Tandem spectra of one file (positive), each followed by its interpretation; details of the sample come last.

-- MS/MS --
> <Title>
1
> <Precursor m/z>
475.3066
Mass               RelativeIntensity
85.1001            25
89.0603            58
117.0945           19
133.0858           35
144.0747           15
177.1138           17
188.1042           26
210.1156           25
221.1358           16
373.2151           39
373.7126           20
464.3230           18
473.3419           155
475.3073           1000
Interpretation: Small ions: 89.0603 C4H9O2+, 85.1001 C6H13+. Commonly read as 89.0603 (polyethylene glycol unit), though other structures fit. Eluted at 6.5 min.

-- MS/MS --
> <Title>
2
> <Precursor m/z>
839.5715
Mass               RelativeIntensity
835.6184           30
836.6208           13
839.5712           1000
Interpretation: Best ion formula, uncertain: C41H84NaO15+. Another ion of the same compound would help confirm this. Eluted at 6.5 min.

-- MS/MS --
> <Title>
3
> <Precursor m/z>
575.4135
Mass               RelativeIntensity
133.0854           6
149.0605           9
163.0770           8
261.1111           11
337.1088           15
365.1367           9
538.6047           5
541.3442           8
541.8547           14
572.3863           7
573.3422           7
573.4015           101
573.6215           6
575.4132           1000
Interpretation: Best ion formula, uncertain: C29H60NaO9+. Another ion of the same compound would help confirm this. Eluted at 6.4 min.

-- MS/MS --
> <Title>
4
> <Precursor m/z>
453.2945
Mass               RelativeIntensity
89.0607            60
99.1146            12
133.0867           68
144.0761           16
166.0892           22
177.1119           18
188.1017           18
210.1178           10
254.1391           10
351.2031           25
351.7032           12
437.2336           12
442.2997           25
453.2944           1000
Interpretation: Small ions: 144.0761 C5H10N3O2+. Eluted at 6.5 min.

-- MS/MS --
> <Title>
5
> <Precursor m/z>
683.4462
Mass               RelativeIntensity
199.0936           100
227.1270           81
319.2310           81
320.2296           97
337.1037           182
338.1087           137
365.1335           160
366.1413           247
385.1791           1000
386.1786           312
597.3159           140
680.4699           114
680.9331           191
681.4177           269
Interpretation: Not annotated. Eluted at 6.3 min.

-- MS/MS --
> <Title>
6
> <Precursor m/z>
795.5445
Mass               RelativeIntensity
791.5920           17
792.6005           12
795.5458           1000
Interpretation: Best ion formula, uncertain: C39H80NaO14+. Another ion of the same compound would help confirm this. Eluted at 6.5 min.

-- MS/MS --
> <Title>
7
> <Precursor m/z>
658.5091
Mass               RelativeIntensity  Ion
85.1019            39                 C6H13+
89.0600            116                C4H9O2+
133.0863           150                C6H13O3+
177.1121           77                 C8H17O4+
183.2092           22
227.2316           15
315.2859           19
319.2282           21
355.2811           19
459.2769           18                 C20H43O11+
641.4809           170                C33H69O11+ loss of NH3
642.4915           62
655.4050           19
658.5101           1000               C33H72NO11+ (precursor)
Interpretation: Tentatively C13-Alcohol-10-ethoxylate, CCCCCCCCCCCCCOCCOCCOCCOCCOCCOCCOCCOCCOCCOCCO or a related isomer (C33H68O11, [M+NH4]+). Likely class: Organooxygen compounds. Confidence 0.52. Eluted at 6.7 min.
Possible structures for C33H68O11 [M+NH4]+ (probability): C13-Alcohol-10-ethoxylate, CCCCCCCCCCCCCOCCOCCOCCOCCOCCOCCOCCOCCOCCOCCO: 0.40; CC(C)CCCCCCCCCCOCCOCCOCCOCCOCCOCCOCCOCCOCCOCCO: 0.07; not listed: 0.53

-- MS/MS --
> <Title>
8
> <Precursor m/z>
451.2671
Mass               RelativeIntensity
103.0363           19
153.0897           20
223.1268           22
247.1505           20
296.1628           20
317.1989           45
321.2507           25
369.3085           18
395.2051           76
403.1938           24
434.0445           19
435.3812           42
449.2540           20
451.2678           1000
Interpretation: Mass differences fit C4H8 to 395.2051. Eluted at 6.8 min.

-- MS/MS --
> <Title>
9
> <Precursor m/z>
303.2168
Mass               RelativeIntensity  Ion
89.0238            1000               C3H5O3+
90.0270            26
145.0865           913                C7H13O3+
146.0889           57
201.1488           197                C11H21O3+
219.1589           23
Interpretation: Likely dibutyl 2-butoxybutanedioate, CCCCOC(=O)CC(OCCCC)C(=O)OCCCC (C16H30O5, [M+H]+). Confidence 0.72. Eluted at 6.6 min.
Possible structures for C16H30O5 [M+H]+ (probability): dibutyl 2-butoxybutanedioate, CCCCOC(=O)CC(OCCCC)C(=O)OCCCC: 0.72; bis(2-methylpropyl) 2-(2-methylpropoxy)butanedioate, CC(C)COC(=O)CC(OCC(C)C)C(=O)OCC(C)C: 0.03; not listed: 0.25

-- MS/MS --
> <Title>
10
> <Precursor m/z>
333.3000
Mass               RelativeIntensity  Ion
85.1010            245                C6H13+
89.0594            626
105.0713           49
107.0738           54
113.1288           84
125.1346           61
127.1503           44
133.0839           290
149.0626           212
151.0972           1000               C6H15O4+
152.1005           100
240.2687           48
331.2406           51
333.2973           241                C19H41O4+ (precursor)
Interpretation: C19H41O4+; most likely C19H40O4 as [M+H]+. No structure assigned. Likely class: Organooxygen compounds. A better scan would help confirm this. Confidence 0.88. Eluted at 6.7 min.
Possible structures for C19H40O4 [M+H]+ (probability): 2-[2-(2-tridecoxyethoxy)ethoxy]ethanol, CCCCCCCCCCCCCOCCOCCOCCO: 0.41; 2-[2-[2-(11-methyldodecoxy)ethoxy]ethoxy]ethanol, CC(C)CCCCCCCCCCOCCOCCOCCO: 0.04; not listed: 0.55

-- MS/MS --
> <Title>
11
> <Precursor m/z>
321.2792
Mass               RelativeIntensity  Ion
79.0553            33
81.0349            34
81.0711            127
87.0452            52
91.0542            51                 C7H7+
93.0701            60                 C7H9+
95.0855            107                C7H11+
109.1013           70                 C8H13+
113.0597           55                 C6H9O2+
121.1008           62                 C9H13+
123.1174           40                 C9H15+
133.1008           47                 C10H13+
135.1180           41
321.2786           1000               C21H37O2+ (precursor)
Interpretation: The ion is C21H37O2+. Confidence 1.00. Eluted at 6.7 min.

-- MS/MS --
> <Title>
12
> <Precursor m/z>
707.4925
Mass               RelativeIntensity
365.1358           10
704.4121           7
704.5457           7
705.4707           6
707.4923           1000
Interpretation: Best ion formula, uncertain: C35H72NaO12+. Another ion of the same compound would help confirm this. Eluted at 6.5 min.

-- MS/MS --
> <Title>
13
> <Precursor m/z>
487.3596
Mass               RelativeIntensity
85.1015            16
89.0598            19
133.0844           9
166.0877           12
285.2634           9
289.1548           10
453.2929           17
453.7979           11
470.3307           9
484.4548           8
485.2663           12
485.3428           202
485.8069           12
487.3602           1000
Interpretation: Small ions: 89.0598 C4H9O2+, 85.1015 C6H13+. Eluted at 6.4 min.

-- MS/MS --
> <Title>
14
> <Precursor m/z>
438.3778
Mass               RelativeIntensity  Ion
85.1030            76
89.0603            275
90.0642            28
99.1185            27
133.0842           134
177.1102           57
189.1692           22
195.1199           22
239.1496           308                C10H23O6+
377.3178           34
421.2920           58
421.3529           1000               C23H49O6+ loss of NH3
422.3567           190
423.3630           38
Interpretation: C23H52NO6+; most likely C23H48O6 as [M+NH4]+. No structure assigned. A better scan would help confirm this. Confidence 0.87. Eluted at 6.8 min.
Possible structures for C23H48O6 [M+NH4]+ (probability): 2-[2-[2-[2-(2-tridecoxyethoxy)ethoxy]ethoxy]ethoxy]ethanol, CCCCCCCCCCCCCOCCOCCOCCOCCOCCO: 0.30; not listed: 0.70

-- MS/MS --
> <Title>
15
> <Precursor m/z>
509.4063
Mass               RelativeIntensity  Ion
85.0996            215
89.0602            822
99.1179            232
127.1479           239                C9H19+
133.0864           1000
134.0892           239
177.1127           604
178.1140           128
183.2102           237                C13H27+
221.1413           154
315.2906           175                C19H39O3+
327.2001           864                C14H31O8+
329.2111           115
509.4048           864                C27H57O8+ (precursor)
Interpretation: C27H57O8+; most likely C27H56O8 as [M+H]+. No structure assigned. Confidence 0.87. Eluted at 6.8 min.
Possible structures for C27H56O8 [M+H]+ (probability): CCCCCCCCCCCCCOCCOCCOCCOCCOCCOCCOCCO: 0.27; CC(C)CCCCCCCCCCOCCOCCOCCOCCOCCOCCOCCO: 0.11; not listed: 0.62

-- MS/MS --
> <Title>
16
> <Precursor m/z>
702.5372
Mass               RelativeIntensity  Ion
85.1010            56                 C6H13+
89.0598            192                C4H9O2+
99.1170            33                 C7H15+
117.0894           25
133.0868           159
177.1115           58                 C8H17O4+
183.2108           31                 C13H27+
226.9537           27
361.2716           49                 C23H37O3+
365.1379           40
685.5114           112                C35H73O12+ loss of NH3
686.5128           76
699.4270           26
702.5366           1000               C35H76NO12+ (precursor)
Interpretation: Tentatively CCCCCCCCCCCCCOCCOCCOCCOCCOCCOCCOCCOCCOCCOCCOCCO or a related isomer (C35H72O12, [M+NH4]+). Likely class: Organooxygen compounds. Confidence 0.51. Eluted at 6.7 min.
Possible structures for C35H72O12 [M+NH4]+ (probability): CCCCCCCCCCCCCOCCOCCOCCOCCOCCOCCOCCOCCOCCOCCOCCO: 0.41; CC(C)CCCCCCCCCCOCCOCCOCCOCCOCCOCCOCCOCCOCCOCCOCCO: 0.07; not listed: 0.52

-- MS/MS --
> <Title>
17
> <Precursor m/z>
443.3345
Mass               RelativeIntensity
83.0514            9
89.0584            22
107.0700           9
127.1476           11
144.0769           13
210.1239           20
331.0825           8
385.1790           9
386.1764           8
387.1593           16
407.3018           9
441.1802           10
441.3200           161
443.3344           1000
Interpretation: Best ion formula, uncertain: C23H48NaO6+. Another ion of the same compound would help confirm this. Eluted at 6.4 min.

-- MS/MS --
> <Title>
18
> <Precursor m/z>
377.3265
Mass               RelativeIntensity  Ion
85.1015            239                C6H13+
86.1058            78
89.0606            689
99.1186            51
102.0928           54
123.1160           47                 C9H15+
127.1510           95
133.0861           410
177.1121           161
183.2101           149                C13H27+
195.1224           1000               C8H19O5+
227.2315           61
271.2668           62
377.3272           909                C21H45O5+ (precursor)
Interpretation: Best ion formula, uncertain: C21H45O5+. Another ion of the same compound would help confirm this. Confidence 0.67. Eluted at 6.7 min.

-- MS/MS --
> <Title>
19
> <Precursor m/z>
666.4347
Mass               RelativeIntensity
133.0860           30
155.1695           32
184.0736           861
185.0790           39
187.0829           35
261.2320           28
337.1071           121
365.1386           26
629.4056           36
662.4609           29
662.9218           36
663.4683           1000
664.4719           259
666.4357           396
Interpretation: The ion is C33H65NO10P+. A better scan would help confirm this. Eluted at 6.3 min.

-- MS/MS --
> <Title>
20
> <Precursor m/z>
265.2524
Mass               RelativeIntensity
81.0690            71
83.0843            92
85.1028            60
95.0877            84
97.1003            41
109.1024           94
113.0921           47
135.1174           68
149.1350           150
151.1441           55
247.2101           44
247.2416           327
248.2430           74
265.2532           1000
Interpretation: The ion is C18H33O+. Eluted at 6.4 min.

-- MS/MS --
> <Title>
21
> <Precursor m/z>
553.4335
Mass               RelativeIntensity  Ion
85.1022            180
89.0608            1000
99.1174            109                C7H15+
133.0855           749                C6H13O3+
177.1122           577                C8H17O4+
183.2100           147                C13H27+
221.1377           238                C10H21O5+
239.1495           120                C10H23O6+
265.1647           167                C12H25O6+
271.2617           158                C17H35O2+
315.2903           165                C19H39O3+
371.2256           669                C16H35O9+
372.2332           122
553.4294           925                C29H61O9+ (precursor)
Interpretation: C29H61O9+; most likely C29H60O9 as [M+H]+. No structure assigned. Likely class: Organooxygen compounds. Confidence 0.95. Eluted at 6.7 min.
Possible structures for C29H60O9 [M+H]+ (probability): CCCCCCCCCCCCCOCCOCCOCCOCCOCCOCCOCCOCCO: 0.36; CC(C)CCCCCCCCCCOCCOCCOCCOCCOCCOCCOCCOCCO: 0.05; not listed: 0.59

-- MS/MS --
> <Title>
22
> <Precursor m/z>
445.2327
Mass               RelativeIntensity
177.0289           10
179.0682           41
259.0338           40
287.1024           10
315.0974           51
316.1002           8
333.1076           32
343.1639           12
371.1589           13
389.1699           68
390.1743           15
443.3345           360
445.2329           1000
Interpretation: Best ion formula, uncertain: C20H39NaO7P+. Eluted at 6.6 min.

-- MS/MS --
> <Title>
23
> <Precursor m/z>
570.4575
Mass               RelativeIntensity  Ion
85.1009            34                 C6H13+
89.0607            199
133.0854           168                C6H13O3+
177.1115           86                 C8H17O4+
183.2155           37
221.1400           30
265.1685           23
271.2651           31
315.2910           28
371.2319           87
553.4319           603                C29H61O9+ loss of NH3
554.4334           157
555.4352           29
570.4592           1000               C29H64NO9+ (precursor)
Interpretation: Best ion formula, uncertain: C29H64NO9+. Another ion of the same compound would help confirm this. Confidence 0.83. Eluted at 6.7 min.

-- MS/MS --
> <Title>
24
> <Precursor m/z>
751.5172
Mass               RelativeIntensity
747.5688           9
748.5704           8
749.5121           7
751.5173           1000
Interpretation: Best ion formula, uncertain: C37H76NaO13+. Another ion of the same compound would help confirm this. Eluted at 6.5 min.

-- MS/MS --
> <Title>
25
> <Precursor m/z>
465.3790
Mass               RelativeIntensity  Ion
85.1012            174                C6H13+
89.0595            847
99.1164            102                C7H15+
127.1458           79
133.0868           817
134.0916           87
177.1106           325
183.2091           143
195.1185           119
239.1434           167
271.2603           132
283.1761           1000               C12H27O7+
284.1807           161
465.3775           904                C25H53O7+ (precursor)
Interpretation: C25H53O7+; most likely C25H52O7 as [M+H]+. No structure assigned. Likely class: Organooxygen compounds. A better scan would help confirm this. Confidence 0.90. Eluted at 6.8 min.
Possible structures for C25H52O7 [M+H]+ (probability): CCCCCCCCCCCCCOCCOCCOCCOCCOCCOCCO: 0.30; CC(C)CCCCCCCCCCOCCOCCOCCOCCOCCOCCO: 0.04; not listed: 0.66

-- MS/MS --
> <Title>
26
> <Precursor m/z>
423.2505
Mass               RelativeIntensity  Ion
133.0854           38
134.9847           179                C3H4O4P+
152.9945           338                C3H6O5P+
162.9791           230                C4H4O5P+
180.9895           1000               C4H6O6P+
198.9983           233
237.0528           311                C8H14O6P+
239.1471           57
255.0622           44                 C8H16O7P+
293.1158           215                C12H22O6P+
311.1245           122                C12H24O7P+
349.1763           84                 C16H30O6P+ loss of C4H10O
367.1870           177                C16H32O7P+ loss of C4H8
423.2509           248                C20H40O7P+ (precursor)
Interpretation: Likely dibutyl 2-dibutoxyphosphorylbutanedioate, CCCCOC(=O)CC(C(=O)OCCCC)P(=O)(OCCCC)OCCCC (C20H39O7P, [M+H]+). Confidence 0.76. Eluted at 6.6 min.
Possible structures for C20H39O7P [M+H]+ (probability): dibutyl 2-dibutoxyphosphorylbutanedioate, CCCCOC(=O)CC(C(=O)OCCCC)P(=O)(OCCCC)OCCCC: 0.76; not listed: 0.24

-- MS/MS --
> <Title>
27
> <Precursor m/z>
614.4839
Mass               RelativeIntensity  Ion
85.1016            25                 C6H13+
89.0599            102                C4H9O2+
117.0907           32                 C6H13O2+
133.0862           165                C6H13O3+
177.1124           58                 C8H17O4+
221.1368           18                 C10H21O5+
271.2595           18
283.1779           19
315.2891           19                 C19H39O3+
325.2010           18                 C18H29O5+
415.2518           53                 C18H39O10+
597.4575           274                C31H65O10+ loss of NH3
598.4611           135
614.4846           1000               C31H68NO10+ (precursor)
Interpretation: Tentatively CCCCCCCCCCCCCOCCOCCOCCOCCOCCOCCOCCOCCOCCO or a related isomer (C31H64O10, [M+NH4]+). Confidence 0.51. Eluted at 6.7 min.
Possible structures for C31H64O10 [M+NH4]+ (probability): CCCCCCCCCCCCCOCCOCCOCCOCCOCCOCCOCCOCCOCCO: 0.37; CC(C)CCCCCCCCCCOCCOCCOCCOCCOCCOCCOCCOCCOCCO: 0.06; CCCCCCCCCCC(C)COCCOCCOCCOCCOCCOCCOCCOCCOCCO: 0.04; not listed: 0.53

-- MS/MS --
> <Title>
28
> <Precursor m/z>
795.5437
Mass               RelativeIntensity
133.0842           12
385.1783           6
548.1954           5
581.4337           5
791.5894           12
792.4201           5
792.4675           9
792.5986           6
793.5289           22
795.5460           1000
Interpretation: Best ion formula, uncertain: C39H80NaO14+. Another ion of the same compound would help confirm this. Eluted at 6.4 min.

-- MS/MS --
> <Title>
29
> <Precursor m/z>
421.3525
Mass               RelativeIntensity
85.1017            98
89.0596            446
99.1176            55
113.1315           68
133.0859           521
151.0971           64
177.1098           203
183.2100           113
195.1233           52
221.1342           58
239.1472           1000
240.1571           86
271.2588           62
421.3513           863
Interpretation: C23H49O6+; most likely C23H48O6 as [M+H]+. No structure assigned. Eluted at 6.8 min.

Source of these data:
Species: Homo sapiens
Acquired on: maXis
Material: feces
Dataset: Danone fermentation study
